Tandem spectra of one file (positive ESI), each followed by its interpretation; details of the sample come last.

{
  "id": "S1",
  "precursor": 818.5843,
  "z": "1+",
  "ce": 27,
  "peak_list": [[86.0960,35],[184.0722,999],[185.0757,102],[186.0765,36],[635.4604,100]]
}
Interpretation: Likely the lipid PC 36:2;O2 (C44H84NO10P, [M+H]+). A better scan would help confirm this. Retention 7.5 min.
Assigned peaks: 184.0722 = C5H15NO4P+; 635.4604 = C34H68O8P+ (loss of C10H17NO2)

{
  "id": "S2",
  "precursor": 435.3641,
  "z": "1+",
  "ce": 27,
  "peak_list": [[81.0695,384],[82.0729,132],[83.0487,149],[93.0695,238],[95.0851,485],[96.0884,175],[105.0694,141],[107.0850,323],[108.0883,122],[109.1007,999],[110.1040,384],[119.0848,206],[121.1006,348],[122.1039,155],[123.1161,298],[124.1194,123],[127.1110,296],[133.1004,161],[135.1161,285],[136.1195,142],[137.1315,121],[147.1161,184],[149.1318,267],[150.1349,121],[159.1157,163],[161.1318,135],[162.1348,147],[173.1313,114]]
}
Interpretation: C27H48NO3+; most likely C27H44O3 as [M+NH4]+. No structure assigned. What was isolated is the M+1 isotope of that ion. Retention 7.5 min.

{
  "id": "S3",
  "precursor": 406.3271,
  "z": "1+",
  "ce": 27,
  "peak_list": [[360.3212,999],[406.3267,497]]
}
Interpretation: Ion formula C23H45NNaO3+; adduct and structure open. A better scan would help confirm this. Retention 7.5 min.
Ranked candidates for C23H45NO3 [M+Na]+: Serinolamide A, CCCCCCCCCCCCCC=CCCC(=O)N(C)C(CO)COC: 0.09; 11-(dodecanoylamino)undecanoic acid, CCCCCCCCCCCC(=O)NCCCCCCCCCCC(=O)O: 0.03; not listed: 0.88
Assigned peaks: 360.3212 = C22H43NNaO+ (loss of CH2O2); 406.3267 = precursor

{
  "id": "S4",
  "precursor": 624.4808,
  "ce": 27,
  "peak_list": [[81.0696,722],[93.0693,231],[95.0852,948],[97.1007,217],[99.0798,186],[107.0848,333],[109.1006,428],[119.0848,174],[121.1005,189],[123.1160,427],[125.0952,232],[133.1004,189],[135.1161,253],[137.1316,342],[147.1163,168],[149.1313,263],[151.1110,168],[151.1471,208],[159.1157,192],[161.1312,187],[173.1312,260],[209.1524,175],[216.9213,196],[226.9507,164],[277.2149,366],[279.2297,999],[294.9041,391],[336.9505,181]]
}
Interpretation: Best ion formula, uncertain: C36H66NO7+. Retention 7.6 min.
Ranked candidates for C36H62O7 [M+NH4]+: CCCCCC1OC1CC=CCCCCCCCC(=O)OOOC(=O)CCCCCCCC=CCC1OC1CCCCC (in silico): 0.12; not listed: 0.88
Assigned peaks: 81.0696 = C6H9+; 93.0693 = C7H9+; 95.0852 = C7H11+; 97.1007 = C7H13+; 99.0798 = C6H11O+; 107.0848 = C8H11+; 109.1006 = C8H13+; 119.0848 = C9H11+; 121.1005 = C9H13+; 123.1160 = C9H15+; 125.0952 = C8H13O+; 133.1004 = C10H13+; 135.1161 = C10H15+; 137.1316 = C10H17+; 147.1163 = C11H15+; 149.1313 = C11H17+; 151.1110 = C10H15O+; 151.1471 = C11H19+; 159.1157 = C12H15+; 161.1312 = C12H17+; 173.1312 = C13H17+; 209.1524 = C13H21O2+; 277.2149 = C18H29O2+; 279.2297 = C18H31O2+

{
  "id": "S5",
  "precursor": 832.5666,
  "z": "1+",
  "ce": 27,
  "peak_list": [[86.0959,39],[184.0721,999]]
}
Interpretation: Best ion formula, uncertain: C44H83NO11P+. Class: Glycerophospholipids. Retention 7.6 min.
Assigned peaks: 184.0721 = C5H15NO4P+

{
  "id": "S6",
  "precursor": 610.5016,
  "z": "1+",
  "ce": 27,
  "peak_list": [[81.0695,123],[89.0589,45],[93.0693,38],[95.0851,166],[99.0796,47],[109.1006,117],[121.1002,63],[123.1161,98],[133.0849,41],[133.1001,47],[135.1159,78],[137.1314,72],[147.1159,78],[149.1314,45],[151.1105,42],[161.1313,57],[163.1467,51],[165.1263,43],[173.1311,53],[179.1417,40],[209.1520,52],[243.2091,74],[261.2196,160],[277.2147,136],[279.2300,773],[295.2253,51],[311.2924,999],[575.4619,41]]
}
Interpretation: Best ion formula, uncertain: C36H68NO6+. Retention 7.6 min.
Assigned peaks: 81.0695 = C6H9+; 95.0851 = C7H11+; 99.0796 = C6H11O+; 109.1006 = C8H13+; 121.1002 = C9H13+; 123.1161 = C9H15+; 133.1001 = C10H13+; 135.1159 = C10H15+; 137.1314 = C10H17+; 147.1159 = C11H15+; 149.1314 = C11H17+; 151.1105 = C10H15O+; 161.1313 = C12H17+; 163.1467 = C12H19+; 165.1263 = C11H17O+; 173.1311 = C13H17+; 209.1520 = C13H21O2+; 243.2091 = C18H27+; 261.2196 = C18H29O+; 277.2147 = C18H29O2+; 279.2300 = C18H31O2+; 295.2253 = C18H31O3+; 311.2924 = C20H39O2+; 575.4619 = C36H63O5+ (loss of H2O + NH3)

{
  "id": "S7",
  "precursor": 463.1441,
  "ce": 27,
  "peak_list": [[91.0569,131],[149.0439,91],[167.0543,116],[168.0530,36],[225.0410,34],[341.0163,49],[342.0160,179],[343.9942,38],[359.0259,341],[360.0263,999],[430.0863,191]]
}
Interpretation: Likely siloxane background ion. A better scan would help confirm this. Retention 7.6 min.

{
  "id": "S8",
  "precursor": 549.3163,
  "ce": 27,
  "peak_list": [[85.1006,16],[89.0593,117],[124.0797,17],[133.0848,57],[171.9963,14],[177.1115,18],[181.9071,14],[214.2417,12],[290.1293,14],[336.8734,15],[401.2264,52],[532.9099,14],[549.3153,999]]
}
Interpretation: C32H46NaO6+; most likely C32H46O6 as [M+Na]+. No structure assigned. This ion alone may not settle the call. Retention 7.6 min.
Assigned peaks: 85.1006 = C6H13+; 401.2264 = C22H34NaO5+ (loss of C10H12O); 549.3153 = precursor

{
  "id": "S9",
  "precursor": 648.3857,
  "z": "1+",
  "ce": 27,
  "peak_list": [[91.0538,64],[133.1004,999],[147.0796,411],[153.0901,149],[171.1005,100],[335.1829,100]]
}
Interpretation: Best ion formula, uncertain: C39H54NO7+. Retention 7.6 min.
Assigned peaks: 91.0538 = C7H7+; 133.1004 = C10H13+; 147.0796 = C10H11O+; 153.0901 = C9H13O2+; 171.1005 = C9H15O3+; 335.1829 = C19H27O5+

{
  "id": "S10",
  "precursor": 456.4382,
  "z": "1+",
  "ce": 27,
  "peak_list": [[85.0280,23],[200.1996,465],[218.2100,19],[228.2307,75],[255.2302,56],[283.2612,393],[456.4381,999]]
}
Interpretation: Ranked ion formulas (unconfirmed): C28H58NO3+ 0.63. The first would be C28H57NO3 as [M+H]+. Under C28H58NO3+: assigned ions: 283.2612 C18H35O2+, 255.2302 C16H31O2+, 228.2307 C14H30NO+, 218.2100 C12H28NO2+, 200.1996 C12H26NO+, 85.0280 C4H5O2+. Retention 7.6 min.

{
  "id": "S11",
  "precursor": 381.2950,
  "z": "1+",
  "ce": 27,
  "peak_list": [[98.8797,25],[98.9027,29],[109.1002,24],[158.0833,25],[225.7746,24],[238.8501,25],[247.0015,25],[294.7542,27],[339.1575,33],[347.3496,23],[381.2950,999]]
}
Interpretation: Best ion formula, uncertain: C21H42NaO4+. This ion alone may not settle the call. Retention 7.6 min.

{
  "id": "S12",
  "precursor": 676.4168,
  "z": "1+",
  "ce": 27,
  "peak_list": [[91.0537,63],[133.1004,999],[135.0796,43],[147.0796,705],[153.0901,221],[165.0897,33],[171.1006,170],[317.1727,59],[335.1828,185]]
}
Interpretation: Low-mass fragments fit 133.1004 C10H13+, 91.0537 C7H7+. Retention 7.6 min.

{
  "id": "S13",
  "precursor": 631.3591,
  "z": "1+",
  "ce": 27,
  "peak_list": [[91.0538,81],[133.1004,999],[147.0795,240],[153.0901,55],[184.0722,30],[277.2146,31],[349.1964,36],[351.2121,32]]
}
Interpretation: Low-mass fragments fit 133.1004 C10H13+, 91.0538 C7H7+. Retention 7.6 min.

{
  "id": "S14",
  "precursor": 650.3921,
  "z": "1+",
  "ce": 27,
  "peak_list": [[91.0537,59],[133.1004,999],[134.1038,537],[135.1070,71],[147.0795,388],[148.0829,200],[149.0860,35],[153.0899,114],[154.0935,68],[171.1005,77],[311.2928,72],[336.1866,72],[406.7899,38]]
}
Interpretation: Low-mass fragments fit 133.1004 C10H13+, 91.0537 C7H7+. Retention 7.6 min.

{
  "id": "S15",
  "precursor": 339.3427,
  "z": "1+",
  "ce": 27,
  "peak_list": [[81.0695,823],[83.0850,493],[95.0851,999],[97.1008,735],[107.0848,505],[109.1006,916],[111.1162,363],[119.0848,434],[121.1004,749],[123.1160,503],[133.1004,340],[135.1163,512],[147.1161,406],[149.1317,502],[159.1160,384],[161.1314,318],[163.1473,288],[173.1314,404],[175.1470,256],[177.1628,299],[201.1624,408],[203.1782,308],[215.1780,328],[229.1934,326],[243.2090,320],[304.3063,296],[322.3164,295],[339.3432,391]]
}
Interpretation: Tentatively the lipid FA 22:1 amide (C22H43NO, [M+H]+). What was isolated is the M+1 isotope of that ion. The spectrum may be mixed. Retention 7.6 min.

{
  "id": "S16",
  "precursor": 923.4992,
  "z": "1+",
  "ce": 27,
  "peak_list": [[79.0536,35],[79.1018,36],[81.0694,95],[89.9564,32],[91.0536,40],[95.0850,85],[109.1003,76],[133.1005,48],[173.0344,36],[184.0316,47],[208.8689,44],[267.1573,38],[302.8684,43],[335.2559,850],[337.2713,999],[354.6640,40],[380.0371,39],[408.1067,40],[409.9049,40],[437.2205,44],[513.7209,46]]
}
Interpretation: C45H81O15P2+; most likely C45H80O15P2 as [M+H]+. No structure assigned. Class: Glycerophospholipids. Retention 7.6 min.
Ranked candidates for C45H80O15P2 [M+H]+: CCC=CC=CC=CCCCCCCCCCC(=O)OCC(O)COP(=O)(O)OCC(O)COP(=O)(O)OCC(O)COC(=O)CCCCCCCCC=CC=CCCCCC: 0.30; not listed: 0.70
Assigned peaks: 81.0694 = C6H9+; 95.0850 = C7H11+; 109.1003 = C8H13+; 133.1005 = C10H13+; 335.2559 = C21H35O3+; 337.2713 = C21H37O3+

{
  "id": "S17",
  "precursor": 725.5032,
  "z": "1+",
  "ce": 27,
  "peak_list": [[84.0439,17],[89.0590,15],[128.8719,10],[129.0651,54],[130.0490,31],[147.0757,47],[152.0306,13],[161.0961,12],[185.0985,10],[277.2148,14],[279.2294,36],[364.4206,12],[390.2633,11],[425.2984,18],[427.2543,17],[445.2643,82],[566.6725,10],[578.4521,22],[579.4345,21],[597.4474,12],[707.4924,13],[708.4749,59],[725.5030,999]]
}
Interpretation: C41H70N2NaO7+; most likely C41H70N2O7 as [M+Na]+. No structure assigned. A better scan would help confirm this. Retention 7.6 min.
Assigned peaks: 84.0439 = C4H6NO+; 129.0651 = C5H9N2O2+; 130.0490 = C5H8NO3+; 147.0757 = C5H11N2O3+; 152.0306 = C5H7NNaO3+; 161.0961 = C11H13O+; 390.2633 = C23H36NO4+; 707.4924 = C41H68N2NaO6+ (loss of H2O); 708.4749 = C41H67NNaO7+ (loss of NH3); 725.5030 = precursor

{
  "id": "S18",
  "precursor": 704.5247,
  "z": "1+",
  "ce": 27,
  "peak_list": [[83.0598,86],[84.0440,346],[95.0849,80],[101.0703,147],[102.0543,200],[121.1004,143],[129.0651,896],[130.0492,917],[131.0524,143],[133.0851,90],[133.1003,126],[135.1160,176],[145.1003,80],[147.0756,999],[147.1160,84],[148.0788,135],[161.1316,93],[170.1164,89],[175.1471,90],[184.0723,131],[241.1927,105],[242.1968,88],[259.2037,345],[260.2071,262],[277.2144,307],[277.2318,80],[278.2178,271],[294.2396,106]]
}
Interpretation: Low-mass fragments fit 161.1316 C12H17+, 147.1160 C11H15+, 135.1160 C10H15+, 130.0492 C5H8NO3+, 102.0543 C4H8NO2+, 101.0703 C4H9N2O+, 84.0440 C4H6NO+. Retention 7.6 min.

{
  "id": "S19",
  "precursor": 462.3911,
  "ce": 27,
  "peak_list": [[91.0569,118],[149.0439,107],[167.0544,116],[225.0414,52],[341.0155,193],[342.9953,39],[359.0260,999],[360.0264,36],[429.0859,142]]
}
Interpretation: Likely siloxane background ion. The spectrum may be mixed. Retention 7.6 min.

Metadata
Species: Helicoverpa armigera
MS platform: Thermo Fusion Tribrid Orbitrap
Sample: medium: artificial diet; method: positive mode; treatment: artificial diet with rCanPI-7 protease inhibitor; material: whole larvae; time: mid response (12-24 h); sample source: Mid
Data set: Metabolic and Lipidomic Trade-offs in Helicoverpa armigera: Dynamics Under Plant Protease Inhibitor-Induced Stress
